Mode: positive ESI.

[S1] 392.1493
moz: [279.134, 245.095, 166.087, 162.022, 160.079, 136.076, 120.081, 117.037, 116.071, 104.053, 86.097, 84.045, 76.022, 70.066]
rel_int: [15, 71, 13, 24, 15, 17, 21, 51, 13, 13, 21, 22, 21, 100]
Ion C15H26N3O7S+, likely [M+H]+ of C15H25N3O7S; structure open. Estimated probability 0.75. Eluted at 473 s.
Peak formulas, by exact mass: 70.066: C4H8N+; 76.022: C2H6NS+; 84.045: C4H6NO+; 86.097: C5H12N+; 104.053: C4H10NS+; 116.071: C5H10NO2+; 117.037: C5H9OS+; 120.081: C8H10N+; 136.076: C8H10NO+; 160.079: C7H14NOS+; 162.022: C5H8NO3S+; 166.087: C9H12NO2+; 245.095: C10H17N2O3S+ (loss of C5H9NO4); 279.134: C14H19N2O4+ (loss of CH7NO3S)

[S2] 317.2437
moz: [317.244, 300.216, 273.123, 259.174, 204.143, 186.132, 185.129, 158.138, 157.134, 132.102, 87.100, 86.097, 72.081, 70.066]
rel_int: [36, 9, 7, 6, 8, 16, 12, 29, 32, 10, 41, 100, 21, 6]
Ion C16H33N2O4+, likely [M+H]+ of C16H32N2O4; structure open. Estimated probability 0.71. Eluted at 479 s.
Peak formulas, by exact mass: 70.066: C4H8N+; 72.081: C4H10N+; 86.097: C5H12N+; 132.102: C6H14NO2+ (loss of C10H19NO2); 157.134: C8H17N2O+ (loss of C8H16O3); 185.129: C9H17N2O2+ (loss of C7H16O2); 300.216: C16H30NO4+ (loss of NH3); 317.244: precursor

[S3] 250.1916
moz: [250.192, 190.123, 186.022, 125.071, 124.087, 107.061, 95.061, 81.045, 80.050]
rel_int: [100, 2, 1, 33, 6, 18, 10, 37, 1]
Ion formula probably C14H24N3O+. Estimated probability 0.75. Eluted at 492 s.
Peak formulas, by exact mass: 81.045: C4H5N2+ (loss of C10H19NO); 95.061: C5H7N2+ (loss of C9H17NO); 107.061: C6H7N2+ (loss of C8H17NO); 124.087: C6H10N3+ (loss of C8H14O); 125.071: C6H9N2O+ (loss of C8H15N); 190.123: C12H16NO+ (loss of C2H8N2); 250.192: precursor

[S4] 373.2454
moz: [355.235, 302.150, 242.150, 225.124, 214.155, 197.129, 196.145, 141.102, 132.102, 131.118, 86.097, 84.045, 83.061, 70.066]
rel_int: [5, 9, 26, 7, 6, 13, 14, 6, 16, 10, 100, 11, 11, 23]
[M+H]+ of C17H32N4O5; a weak lead is Gln-Leu-Ile, CCC(C)C(NC(=O)C(CC(C)C)NC(=O)C(N)CCC(N)=O)C(=O)O or something close to it. Class: Carboxylic acids and derivatives. Estimated probability 0.51. Eluted at 478 s.
Peak formulas, by exact mass: 70.066: C4H8N+; 83.061: C4H7N2+; 84.045: C4H6NO+; 86.097: C5H12N+; 131.118: C6H15N2O+; 132.102: C6H14NO2+; 141.102: C7H13N2O+; 196.145: C10H18N3O+ (loss of C7H15NO4); 197.129: C10H17N2O2+ (loss of C7H16N2O3); 214.155: C10H20N3O2+ (loss of C7H13NO3); 225.124: C11H17N2O3+ (loss of C6H16N2O2); 242.150: C11H20N3O3+ (loss of C6H13NO2); 355.235: C17H31N4O4+ (loss of H2O)

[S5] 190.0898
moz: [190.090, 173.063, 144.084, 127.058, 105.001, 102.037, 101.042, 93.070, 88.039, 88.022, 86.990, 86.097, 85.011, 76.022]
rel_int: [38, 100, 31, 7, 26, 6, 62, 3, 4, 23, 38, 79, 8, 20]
Tentatively 2-(2-methylpropyl)-1,3-thiazolidine-4-carboxylic acid, CC(C)CC1NC(C(=O)O)CS1 (C8H15NO2S, [M+H]+). Class: Carboxylic acids and derivatives. Estimated probability 0.68. Eluted at 487 s.
Possible structures for C8H15NO2S [M+H]+ (probability): 0.68 2-(2-methylpropyl)-1,3-thiazolidine-4-carboxylic acid, CC(C)CC1NC(C(=O)O)CS1; 0.05 2-butan-2-yl-1,3-thiazolidine-4-carboxylic acid, CCC(C)C1NC(C(=O)O)CS1; 0.27 not listed
Peak formulas, by exact mass: 76.022: C2H6NS+ (loss of C6H10O2); 85.011: C4H5S+ (loss of C4H11NO2); 86.097: C5H12N+ (loss of C3H4O2S); 86.990: C3H3OS+ (loss of C5H13NO); 88.022: C3H6NS+ (loss of C5H10O2); 101.042: C5H9S+ (loss of C3H7NO2); 102.037: C4H8NS+ (loss of C4H8O2); 105.001: C3H5O2S+ (loss of C5H11N); 127.058: C7H11S+ (loss of CH5NO2); 144.084: C7H14NS+ (loss of CH2O2); 173.063: C8H13O2S+ (loss of NH3); 190.090: precursor

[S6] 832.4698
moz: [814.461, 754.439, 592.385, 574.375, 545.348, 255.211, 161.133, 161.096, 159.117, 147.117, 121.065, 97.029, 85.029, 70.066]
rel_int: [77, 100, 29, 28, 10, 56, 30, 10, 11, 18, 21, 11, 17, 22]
Ion formula probably C41H70NO16+. Estimated probability 0.78. Eluted at 491 s.
Peak formulas, by exact mass: 70.066: C4H8N+; 85.029: C4H5O2+; 97.029: C5H5O2+; 121.065: C8H9O+; 147.117: C11H15+; 159.117: C12H15+; 161.096: C11H13O+; 161.133: C12H17+; 255.211: C19H27+; 545.348: C32H49O7+; 574.375: C33H52NO7+; 592.385: C33H54NO8+; 754.439: C39H64NO13+ (loss of C2H6O3); 814.461: C41H68NO15+ (loss of H2O)

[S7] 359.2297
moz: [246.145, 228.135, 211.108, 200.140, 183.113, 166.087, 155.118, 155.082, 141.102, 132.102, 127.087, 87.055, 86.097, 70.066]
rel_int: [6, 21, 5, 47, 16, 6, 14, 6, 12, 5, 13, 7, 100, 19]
[M+H]+ of C16H30N4O5; a weak lead is Leu-Asn-Ile, CCC(C)C(NC(=O)C(CC(N)=O)NC(=O)C(N)CC(C)C)C(=O)O or something close to it. Estimated probability 0.51. Eluted at 478 s.
Possible structures for C16H30N4O5 [M+H]+ (probability): 0.17 Leu-Asn-Ile, CCC(C)C(NC(=O)C(CC(N)=O)NC(=O)C(N)CC(C)C)C(=O)O; 0.12 Ile-Asn-Ile, CCC(C)C(N)C(=O)NC(CC(N)=O)C(=O)NC(C(=O)O)C(C)CC; 0.07 Ile-Asn-Leu, CCC(C)C(N)C(=O)NC(CC(N)=O)C(=O)NC(CC(C)C)C(=O)O; 0.06 Leu-Asn-Leu, CC(C)CC(N)C(=O)NC(CC(N)=O)C(=O)NC(CC(C)C)C(=O)O; 0.58 not listed
Peak formulas, by exact mass: 70.066: C4H8N+; 86.097: C5H12N+; 87.055: C3H7N2O+; 127.087: C6H11N2O+; 132.102: C6H14NO2+; 141.102: C7H13N2O+; 155.082: C7H11N2O2+; 155.118: C8H15N2O+; 166.087: C9H12NO2+ (loss of C7H19N3O3); 183.113: C9H15N2O2+ (loss of C7H16N2O3); 200.140: C9H18N3O2+ (loss of C7H13NO3); 211.108: C10H15N2O3+ (loss of C6H16N2O2); 228.135: C10H18N3O3+ (loss of C6H13NO2); 246.145: C10H20N3O4+ (loss of C6H11NO)

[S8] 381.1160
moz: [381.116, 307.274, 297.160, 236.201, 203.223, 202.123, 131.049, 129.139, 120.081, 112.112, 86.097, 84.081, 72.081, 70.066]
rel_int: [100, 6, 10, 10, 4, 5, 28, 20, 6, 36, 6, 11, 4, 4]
Fragments with one fitting formula: 129.139 C7H17N2+, 120.081 C8H10N+, 112.112 C7H14N+, 86.097 C5H12N+, 84.081 C5H10N+, 72.081 C4H10N+, 70.066 C4H8N+. Possible markers: 120.081 (phenylalanine immonium), 86.097 (leucine or isoleucine immonium), 84.081 (lysine or pipecolate immonium). Candidate ion formulas, none certain: C14H17N6O7+ (77% of fragment height). Eluted at 480 s.

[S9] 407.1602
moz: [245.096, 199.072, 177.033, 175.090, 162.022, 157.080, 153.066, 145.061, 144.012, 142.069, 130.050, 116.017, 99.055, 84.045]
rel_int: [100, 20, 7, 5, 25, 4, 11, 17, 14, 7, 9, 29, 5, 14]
Ion formula probably C15H27N4O7S+. Estimated probability 0.53. Eluted at 487 s.
Peak formulas, by exact mass: 84.045: C4H6NO+; 99.055: C4H7N2O+; 116.017: C4H6NOS+; 130.050: C5H8NO3+; 142.069: C7H12NS+; 144.012: C5H6NO2S+; 145.061: C5H9N2O3+; 153.066: C7H9N2O2+; 157.080: C7H13N2S+; 162.022: C5H8NO3S+; 175.090: C7H15N2OS+; 199.072: C8H11N2O4+; 245.096: C10H17N2O3S+ (loss of C5H10N2O4)

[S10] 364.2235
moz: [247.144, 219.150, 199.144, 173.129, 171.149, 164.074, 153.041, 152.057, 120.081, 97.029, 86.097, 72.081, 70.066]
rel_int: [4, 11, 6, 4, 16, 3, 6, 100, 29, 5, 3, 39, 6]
The ion is C19H30N3O4+. A better scan would help confirm this. Eluted at 486 s.

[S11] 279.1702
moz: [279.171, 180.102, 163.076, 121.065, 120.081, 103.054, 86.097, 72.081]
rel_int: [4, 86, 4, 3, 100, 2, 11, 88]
[M+H]+ of C15H22N2O3; a weak lead is COC(=O)C(Cc1ccccc1)NC(=O)C(N)C(C)C or something close to it. Estimated probability 0.59. Eluted at 492 s.
Possible structures for C15H22N2O3 [M+H]+ (probability): 0.59 COC(=O)C(Cc1ccccc1)NC(=O)C(N)C(C)C; 0.08 methyl 2-(2-aminopentanoylamino)-3-phenylpropanoate, CCCC(N)C(=O)NC(Cc1ccccc1)C(=O)OC; 0.33 not listed
Peak formulas, by exact mass: 72.081: C4H10N+; 86.097: C5H12N+ (loss of C10H11NO3); 120.081: C8H10N+ (loss of C7H13NO3); 163.076: C10H11O2+ (loss of C5H12N2O); 180.102: C10H14NO2+ (loss of C5H9NO); 279.171: precursor

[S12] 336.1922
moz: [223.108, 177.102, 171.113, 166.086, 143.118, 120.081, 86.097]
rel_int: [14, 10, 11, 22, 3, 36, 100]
[M+H]+ of C17H25N3O4; a weak lead is Ile-Gly-Phe, CCC(C)C(N)C(=O)NCC(=O)NC(Cc1ccccc1)C(=O)O or something close to it. Estimated probability 0.60. Eluted at 485 s.
Possible structures for C17H25N3O4 [M+H]+ (probability): 0.60 Ile-Gly-Phe, CCC(C)C(N)C(=O)NCC(=O)NC(Cc1ccccc1)C(=O)O; 0.15 Leu-Gly-Phe, CC(C)CC(N)C(=O)NCC(=O)NC(Cc1ccccc1)C(=O)O; 0.25 not listed
Peak formulas, by exact mass: 86.097: C5H12N+; 120.081: C8H10N+; 166.086: C9H12NO2+ (loss of C8H14N2O2); 171.113: C8H15N2O2+ (loss of C9H11NO2); 177.102: C10H13N2O+ (loss of C7H13NO3); 223.108: C11H15N2O3+ (loss of C6H11NO)

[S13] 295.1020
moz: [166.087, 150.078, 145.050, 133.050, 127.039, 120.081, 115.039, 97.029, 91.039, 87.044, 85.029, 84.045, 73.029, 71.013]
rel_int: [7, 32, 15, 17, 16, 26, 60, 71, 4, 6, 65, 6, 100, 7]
Mass differences fit C6H10O5 to 133.050, C6H12O6 to 115.039. Fragments with one fitting formula: 150.078 C6H8N5+, 133.050 C5H9O4+, 127.039 C6H7O3+, 115.039 C5H7O3+, 97.029 C5H5O2+, 87.044 C4H7O2+, 85.029 C4H5O2+, 84.045 C4H6NO+, 73.029 C3H5O2+, 71.013 C3H3O2+. Candidate ion formulas, none certain: C11H19O9+ (76% of fragment height). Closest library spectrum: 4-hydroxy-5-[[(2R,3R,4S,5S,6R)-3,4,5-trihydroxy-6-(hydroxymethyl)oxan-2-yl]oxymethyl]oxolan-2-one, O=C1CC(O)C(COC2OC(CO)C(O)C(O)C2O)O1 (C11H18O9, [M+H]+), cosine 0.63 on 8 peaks; too weak to name it. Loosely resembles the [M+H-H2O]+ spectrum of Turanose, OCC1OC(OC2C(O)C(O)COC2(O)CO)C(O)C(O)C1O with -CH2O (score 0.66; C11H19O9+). Eluted at 494 s.

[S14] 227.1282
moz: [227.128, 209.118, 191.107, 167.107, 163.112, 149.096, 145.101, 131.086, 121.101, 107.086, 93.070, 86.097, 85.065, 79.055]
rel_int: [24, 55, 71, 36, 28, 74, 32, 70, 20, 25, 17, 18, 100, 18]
Mass differences fit H2O to 209.118, 2 H2O to 191.107, C2H4O2 to 167.107, CH2O2 + H2O to 163.112. Fragments with one fitting formula: 163.112 C11H15O+, 149.096 C10H13O+, 121.101 C9H13+, 107.086 C8H11+, 93.070 C7H9+, 86.097 C5H12N+, 85.065 C5H9O+, 79.055 C6H7+. Possible markers: 86.097 (leucine or isoleucine immonium). Eluted at 488 s.

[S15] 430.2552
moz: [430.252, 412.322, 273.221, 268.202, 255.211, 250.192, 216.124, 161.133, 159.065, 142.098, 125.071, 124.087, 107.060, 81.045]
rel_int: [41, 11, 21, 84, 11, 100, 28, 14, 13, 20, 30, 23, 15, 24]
Ion C20H36N3O7+, likely [M+H]+ of C20H35N3O7; structure open. Estimated probability 0.84. Eluted at 494 s.
Possible structures for C20H35N3O7 [M+H]+ (probability): 0.22 CCCCCCCC(=O)NC(COC1OC(CO)C(O)C(O)C1O)Cc1cnc[nH]1 (in silico); 0.78 not listed
Peak formulas, by exact mass: 81.045: C4H5N2+; 107.060: C6H7N2+; 124.087: C6H10N3+; 125.071: C6H9N2O+; 142.098: C6H12N3O+; 159.065: C7H11O4+; 161.133: C12H17+; 216.124: C10H18NO4+; 250.192: C14H24N3O+ (loss of C6H12O6); 255.211: C19H27+ (loss of CH9N3O7); 268.202: C14H26N3O2+ (loss of C6H10O5); 273.221: C19H29O+ (loss of CH7N3O6); 430.252: precursor

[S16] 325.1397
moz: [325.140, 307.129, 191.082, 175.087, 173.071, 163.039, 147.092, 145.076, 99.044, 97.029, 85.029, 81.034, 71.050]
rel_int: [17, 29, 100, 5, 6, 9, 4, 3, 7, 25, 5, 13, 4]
[M+H]+ of C15H20N2O6, probably Quinoxalinedione + 2Methyl +, Cc1cc2[nH]c(=O)c(=O)n(CC(O)C(O)C(O)CO)c2cc1C. Class: Diazanaphthalenes. Estimated probability 0.78. Eluted at 485 s.
Possible structures for C15H20N2O6 [M+H]+ (probability): 0.78 Quinoxalinedione + 2Methyl +, Cc1cc2[nH]c(=O)c(=O)n(CC(O)C(O)C(O)CO)c2cc1C; 0.22 not listed
Peak formulas, by exact mass: 71.050: C4H7O+; 81.034: C5H5O+; 85.029: C4H5O2+; 97.029: C5H5O2+; 99.044: C5H7O2+; 147.092: C9H11N2+ (loss of C6H10O6); 163.039: C9H7O3+ (loss of C6H14N2O3); 173.071: C10H9N2O+ (loss of C5H12O5); 175.087: C10H11N2O+ (loss of C5H10O5); 191.082: C10H11N2O2+ (piece *n1c(=O)c(=O)[nH]c2cc(C)c(C)cc21); 307.129: C15H19N2O5+ (loss of H2O); 325.140: precursor

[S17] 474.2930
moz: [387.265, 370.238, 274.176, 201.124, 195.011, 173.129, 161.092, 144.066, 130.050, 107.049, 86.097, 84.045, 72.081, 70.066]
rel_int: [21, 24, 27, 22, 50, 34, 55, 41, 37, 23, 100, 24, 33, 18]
Ion C21H40N5O7+, likely [M+H]+ of C21H39N5O7; structure open. Estimated probability 0.89. Eluted at 478 s.
Peak formulas, by exact mass: 70.066: C4H8N+; 72.081: C4H10N+; 84.045: C4H6NO+; 86.097: C5H12N+; 107.049: C7H7O+; 130.050: C5H8NO3+; 144.066: C6H10NO3+; 161.092: C6H13N2O3+; 173.129: C8H17N2O2+; 201.124: C9H17N2O3+; 274.176: C12H24N3O4+

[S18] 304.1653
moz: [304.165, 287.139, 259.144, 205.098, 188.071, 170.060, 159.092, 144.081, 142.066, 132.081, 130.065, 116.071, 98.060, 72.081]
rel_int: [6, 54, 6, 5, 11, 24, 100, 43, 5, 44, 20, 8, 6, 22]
Likely tryptophylvaline, CC(C)C(NC(=O)C(N)Cc1c[nH]c2ccccc12)C(=O)O or a close isomer (C16H21N3O3, [M+H]+). Class: Carboxylic acids and derivatives. Estimated probability 0.75. Eluted at 472 s.
Possible structures for C16H21N3O3 [M+H]+ (probability): 0.75 tryptophylvaline, CC(C)C(NC(=O)C(N)Cc1c[nH]c2ccccc12)C(=O)O; 0.25 not listed
Peak formulas, by exact mass: 72.081: C4H10N+; 98.060: C5H8NO+; 116.071: C5H10NO2+ (loss of C11H12N2O); 130.065: C9H8N+ (loss of C7H14N2O3); 132.081: C9H10N+ (loss of C7H12N2O3); 142.066: C10H8N+ (loss of C6H14N2O3); 144.081: C10H10N+ (loss of C6H12N2O3); 159.092: C10H11N2+ (loss of C6H11NO3); 170.060: C11H8NO+ (loss of C5H14N2O2); 188.071: C11H10NO2+ (loss of C5H12N2O); 205.098: C11H13N2O2+ (loss of C5H9NO); 259.144: C15H19N2O2+ (loss of CH3NO); 287.139: C16H19N2O3+ (loss of NH3); 304.165: precursor

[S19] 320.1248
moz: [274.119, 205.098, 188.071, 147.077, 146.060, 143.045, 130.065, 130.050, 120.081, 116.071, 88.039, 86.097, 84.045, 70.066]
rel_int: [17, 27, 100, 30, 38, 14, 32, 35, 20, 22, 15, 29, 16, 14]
[M+H]+ of C15H17N3O5; a weak lead is aspartyltryptophan, NC(CC(=O)O)C(=O)NC(Cc1c[nH]c2ccccc12)C(=O)O or something close to it. Class: Carboxylic acids and derivatives. Estimated probability 0.69. Eluted at 479 s.
Possible structures for C15H17N3O5 [M+H]+ (probability): 0.69 aspartyltryptophan, NC(CC(=O)O)C(=O)NC(Cc1c[nH]c2ccccc12)C(=O)O; 0.03 NC(CC(=O)NC(Cc1c[nH]c2ccccc12)C(=O)O)C(=O)O; 0.28 not listed
Peak formulas, by exact mass: 70.066: C4H8N+; 84.045: C4H6NO+; 86.097: C5H12N+; 88.039: C3H6NO2+; 116.071: C5H10NO2+; 120.081: C8H10N+; 130.050: C5H8NO3+ (loss of C10H10N2O2); 130.065: C9H8N+ (loss of C6H10N2O5); 143.045: C5H7N2O3+ (loss of C10H11NO2); 146.060: C9H8NO+ (loss of C6H10N2O4); 147.077: C5H11N2O3+ (loss of C10H7NO2); 188.071: C11H10NO2+ (loss of C4H8N2O3); 205.098: C11H13N2O2+ (loss of C4H5NO3); 274.119: C14H16N3O3+ (loss of CH2O2)

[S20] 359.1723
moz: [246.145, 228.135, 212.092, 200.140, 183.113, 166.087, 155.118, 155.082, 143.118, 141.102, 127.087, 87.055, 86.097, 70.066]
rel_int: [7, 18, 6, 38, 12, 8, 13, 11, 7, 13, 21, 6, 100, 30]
[M+H]+ of C18H22N4O4; a weak lead is NCC(=O)NC(Cc1c[nH]c2ccccc12)C(=O)N1CCCC1C(=O)O or something close to it. Class: Carboxylic acids and derivatives. Estimated probability 0.53. Eluted at 477 s.
Possible structures for C18H22N4O4 [M+H]+ (probability): 0.53 NCC(=O)NC(Cc1c[nH]c2ccccc12)C(=O)N1CCCC1C(=O)O; 0.47 not listed
Peak formulas, by exact mass: 70.066: C4H8N+; 86.097: C5H12N+; 87.055: C3H7N2O+; 127.087: C6H11N2O+; 141.102: C7H13N2O+; 143.118: C7H15N2O+; 155.082: C7H11N2O2+; 155.118: C8H15N2O+; 166.087: C9H12NO2+ (loss of C9H11N3O2); 183.113: C9H15N2O2+ (loss of C9H8N2O2); 200.140: C9H18N3O2+ (loss of C9H5NO2); 212.092: C10H14NO4+ (loss of C8H9N3); 228.135: C10H18N3O3+ (loss of C8H5NO)

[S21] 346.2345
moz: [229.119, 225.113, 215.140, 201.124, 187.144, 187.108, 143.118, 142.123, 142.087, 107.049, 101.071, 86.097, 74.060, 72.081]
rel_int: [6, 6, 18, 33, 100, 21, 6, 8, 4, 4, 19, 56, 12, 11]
[M+H]+ of C16H31N3O5; a weak lead is Thr-Ile-Leu, CCC(C)C(NC(=O)C(N)C(C)O)C(=O)NC(CC(C)C)C(=O)O or something close to it. Estimated probability 0.51. Eluted at 477 s.
Possible structures for C16H31N3O5 [M+H]+ (probability): 0.08 Thr-Ile-Leu, CCC(C)C(NC(=O)C(N)C(C)O)C(=O)NC(CC(C)C)C(=O)O; 0.05 Thr-Ile-Ile, CCC(C)C(NC(=O)C(NC(=O)C(N)C(C)O)C(C)CC)C(=O)O; 0.05 Thr-Leu-Leu, CC(C)CC(NC(=O)C(CC(C)C)NC(=O)C(N)C(C)O)C(=O)O; 0.04 Thr-Leu-Ile, CCC(C)C(NC(=O)C(CC(C)C)NC(=O)C(N)C(C)O)C(=O)O; 0.78 not listed
Peak formulas, by exact mass: 72.081: C4H10N+; 74.060: C3H8NO+; 86.097: C5H12N+; 101.071: C4H9N2O+; 107.049: C7H7O+; 142.087: C7H12NO2+; 142.123: C8H16NO+; 143.118: C7H15N2O+; 187.108: C8H15N2O3+ (loss of C8H17NO2); 187.144: C9H19N2O2+ (loss of C7H13NO3); 201.124: C9H17N2O3+ (loss of C7H15NO2); 215.140: C10H19N2O3+ (loss of C6H13NO2); 229.119: C10H17N2O4+ (loss of C6H15NO)

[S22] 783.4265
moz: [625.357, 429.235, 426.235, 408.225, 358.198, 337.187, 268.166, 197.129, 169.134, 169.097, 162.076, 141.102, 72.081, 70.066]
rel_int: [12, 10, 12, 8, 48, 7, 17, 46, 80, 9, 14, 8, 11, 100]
Ion C35H59N8O12+, likely [M+H]+ of C35H58N8O12; structure open. Estimated probability 0.89. Eluted at 476 s.
Peak formulas, by exact mass: 70.066: C4H8N+; 72.081: C4H10N+; 141.102: C7H13N2O+; 162.076: C6H12NO4+; 169.097: C8H13N2O2+; 169.134: C9H17N2O+; 197.129: C10H17N2O2+; 268.166: C13H22N3O3+

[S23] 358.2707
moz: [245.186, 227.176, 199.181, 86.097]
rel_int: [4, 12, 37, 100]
Ion C18H36N3O4+, likely [M+H]+ of C18H35N3O4; structure open. Estimated probability 0.99. Eluted at 494 s.
Possible structures for C18H35N3O4 [M+H]+ (probability): 0.15 Leu-leu-leu, CC(C)CC(N)C(=O)NC(CC(C)C)C(=O)NC(CC(C)C)C(=O)O; 0.04 Ile-Ile-Ile, CCC(C)C(N)C(=O)NC(C(=O)NC(C(=O)O)C(C)CC)C(C)CC; 0.81 not listed
Peak formulas, by exact mass: 86.097: C5H12N+; 199.181: C11H23N2O+ (loss of C7H13NO3); 227.176: C12H23N2O2+ (loss of C6H13NO2)

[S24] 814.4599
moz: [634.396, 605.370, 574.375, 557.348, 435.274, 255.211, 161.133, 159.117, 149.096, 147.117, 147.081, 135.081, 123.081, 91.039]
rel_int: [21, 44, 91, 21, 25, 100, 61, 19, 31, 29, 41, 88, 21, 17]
Ion formula probably C41H68NO15+. A better scan would help confirm this. Estimated probability 0.83. Eluted at 484 s.
Peak formulas, by exact mass: 91.039: C3H7O3+; 123.081: C8H11O+; 135.081: C9H11O+; 147.081: C10H11O+; 147.117: C11H15+; 149.096: C10H13O+; 159.117: C12H15+; 161.133: C12H17+; 255.211: C19H27+; 435.274: C25H39O6+; 557.348: C33H49O7+; 574.375: C33H52NO7+; 605.370: C34H53O9+; 634.396: C35H56NO9+ (loss of C6H12O6)

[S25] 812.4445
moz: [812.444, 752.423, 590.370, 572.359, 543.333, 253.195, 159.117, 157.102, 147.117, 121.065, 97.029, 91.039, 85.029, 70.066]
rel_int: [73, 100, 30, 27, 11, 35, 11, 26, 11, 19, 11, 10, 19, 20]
Ion formula probably C41H66NO15+. Estimated probability 0.77. Eluted at 490 s.
Peak formulas, by exact mass: 70.066: C4H8N+; 85.029: C4H5O2+; 91.039: C3H7O3+; 97.029: C5H5O2+; 121.065: C8H9O+; 147.117: C11H15+; 157.102: C12H13+; 159.117: C12H15+; 253.195: C19H25+; 543.333: C32H47O7+; 572.359: C33H50NO7+; 590.370: C33H52NO8+; 752.423: C39H62NO13+ (loss of C2H4O2); 812.444: precursor

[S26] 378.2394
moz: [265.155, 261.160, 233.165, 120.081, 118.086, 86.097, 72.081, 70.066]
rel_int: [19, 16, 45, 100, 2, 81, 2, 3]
[M+H]+ of C20H31N3O4; a weak lead is Ile-Phe-Val, CCC(C)C(N)C(=O)NC(Cc1ccccc1)C(=O)NC(C(=O)O)C(C)C or something close to it. Estimated probability 0.56. Eluted at 491 s.
Possible structures for C20H31N3O4 [M+H]+ (probability): 0.56 Ile-Phe-Val, CCC(C)C(N)C(=O)NC(Cc1ccccc1)C(=O)NC(C(=O)O)C(C)C; 0.44 not listed
Peak formulas, by exact mass: 86.097: C5H12N+; 120.081: C8H10N+; 233.165: C14H21N2O+ (loss of C6H11NO3); 261.160: C15H21N2O2+ (loss of C5H11NO2); 265.155: C14H21N2O3+ (loss of C6H11NO)

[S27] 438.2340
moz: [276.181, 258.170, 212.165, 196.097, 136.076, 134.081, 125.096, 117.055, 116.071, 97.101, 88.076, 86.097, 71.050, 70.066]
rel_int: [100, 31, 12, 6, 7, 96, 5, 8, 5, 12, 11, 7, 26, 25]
Ion formula probably C19H36NO10+. Estimated probability 0.66. Eluted at 488 s.
Peak formulas, by exact mass: 70.066: C4H8N+; 71.050: C4H7O+; 86.097: C5H12N+; 88.076: C4H10NO+; 97.101: C7H13+; 116.071: C5H10NO2+; 117.055: C5H9O3+; 125.096: C8H13O+; 134.081: C5H12NO3+; 136.076: C8H10NO+; 196.097: C10H14NO3+; 212.165: C12H22NO2+; 258.170: C13H24NO4+ (loss of C6H12O6); 276.181: C13H26NO5+ (loss of C6H10O5)

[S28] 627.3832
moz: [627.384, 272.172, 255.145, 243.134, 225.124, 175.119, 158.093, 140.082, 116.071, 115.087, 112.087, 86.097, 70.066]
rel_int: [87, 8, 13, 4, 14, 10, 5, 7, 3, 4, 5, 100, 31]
Ion formula probably C28H51N8O8+. Estimated probability 0.81. Eluted at 489 s.
Peak formulas, by exact mass: 70.066: C4H8N+; 86.097: C5H12N+; 112.087: C5H10N3+; 115.087: C5H11N2O+; 140.082: C6H10N3O+; 158.093: C6H12N3O2+; 175.119: C6H15N4O2+; 225.124: C11H17N2O3+; 243.134: C11H19N2O4+; 255.145: C11H19N4O3+; 272.172: C11H22N5O3+; 627.384: precursor

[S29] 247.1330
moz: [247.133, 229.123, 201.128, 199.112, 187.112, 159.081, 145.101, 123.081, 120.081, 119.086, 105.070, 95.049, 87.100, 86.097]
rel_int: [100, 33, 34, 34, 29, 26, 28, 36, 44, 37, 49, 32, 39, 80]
Mass differences fit H2O to 229.123, CH2O2 to 201.128, C2H4O2 to 187.112. Fragments with one fitting formula: 145.101 C11H13+, 123.081 C8H11O+, 119.086 C9H11+, 105.070 C8H9+, 95.049 C6H7O+, 86.097 C5H12N+. Possible markers: 86.097 (leucine or isoleucine immonium). Eluted at 474 s.

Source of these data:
Species: Solanum lycopersicum
MS platform: Q Exactive
Sample: extract: methanol-water (1:1); method: Scherzo column, positive ESI, Q Exactive; material: Locular Tissue
Dataset: Tomato Endophyte Positive Mode
